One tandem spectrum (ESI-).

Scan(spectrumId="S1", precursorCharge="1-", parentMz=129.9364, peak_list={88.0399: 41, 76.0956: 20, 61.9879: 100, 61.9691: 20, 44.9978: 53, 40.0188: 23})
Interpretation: Unknown. tR 0.5 min. Collision energy 35.

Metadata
Organism or sample type: Homo sapiens
Acquired on: Thermo Orbitrap Fusion Lumos Tribrid
Preparation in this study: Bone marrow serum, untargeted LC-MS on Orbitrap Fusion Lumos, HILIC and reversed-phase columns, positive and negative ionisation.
Method: reversed-phase negative
Treatment: CD19 CAR T cell therapy
Time: day 28 after CAR T infusion
Clinical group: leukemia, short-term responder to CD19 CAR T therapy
Material: bone marrow serum
Project: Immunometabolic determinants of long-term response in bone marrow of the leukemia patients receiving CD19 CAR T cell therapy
